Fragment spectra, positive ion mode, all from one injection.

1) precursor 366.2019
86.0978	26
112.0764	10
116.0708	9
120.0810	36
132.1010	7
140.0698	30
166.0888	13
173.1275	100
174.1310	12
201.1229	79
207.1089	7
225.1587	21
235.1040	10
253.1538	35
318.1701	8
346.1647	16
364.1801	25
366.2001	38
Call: Likely formula C18H27N3O5 ([M+H]+, ion C18H28N3O5+). tR 3.0 min.

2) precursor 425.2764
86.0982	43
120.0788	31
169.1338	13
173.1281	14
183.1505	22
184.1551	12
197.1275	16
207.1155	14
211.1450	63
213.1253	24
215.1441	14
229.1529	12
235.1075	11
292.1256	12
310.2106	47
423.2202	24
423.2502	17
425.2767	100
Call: Ion formula probably C21H37N4O5+. tR 3.0 min.

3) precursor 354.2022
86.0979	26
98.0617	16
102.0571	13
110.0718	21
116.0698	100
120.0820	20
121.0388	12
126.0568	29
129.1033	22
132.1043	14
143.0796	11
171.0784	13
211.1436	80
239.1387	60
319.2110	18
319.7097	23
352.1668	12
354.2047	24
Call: Likely formula C17H27N3O5 ([M+H]+, ion C17H28N3O5+). Likely class: Carboxylic acids and derivatives. This scan alone may not settle the call. tR 3.0 min.
Possible structures for C17H27N3O5 [M+H]+ (probability): CCC(C)C(NC(=O)C1CCCN1C=O)C(=O)N1CCCC1C(=O)O (in silico) (0.11); CC(C)CC(NC(=O)C1CCCN1C=O)C(=O)N1CCCC1C(=O)O (in silico) (0.06); none of these (0.83)
Peaks: m/z 110.0718 C5H8N3+; m/z 116.0698 C5H10NO2+; m/z 121.0388 C6H5N2O+; m/z 129.1033 C6H13N2O+; m/z 171.0784 C10H9N3+•; m/z 211.1436 C11H19N2O2+; m/z 239.1387 C12H19N2O3+; m/z 354.2047 C17H28N3O5+ (precursor)

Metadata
Source: Mus musculus
Mass spectrometer: maXis
Study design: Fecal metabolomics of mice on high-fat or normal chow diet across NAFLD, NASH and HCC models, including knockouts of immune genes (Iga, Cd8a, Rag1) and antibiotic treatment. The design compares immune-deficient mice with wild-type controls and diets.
Run details: health: NASH, obesity, HCC; genotype: wild type; material: feces; extract: ethanol-water (9:1); antibiotics: none; time: 11 months; strain: C57Bl/6; method: reverse phase C18, ESI positive, maXis Impact HD; treatment: high-fat diet
Title: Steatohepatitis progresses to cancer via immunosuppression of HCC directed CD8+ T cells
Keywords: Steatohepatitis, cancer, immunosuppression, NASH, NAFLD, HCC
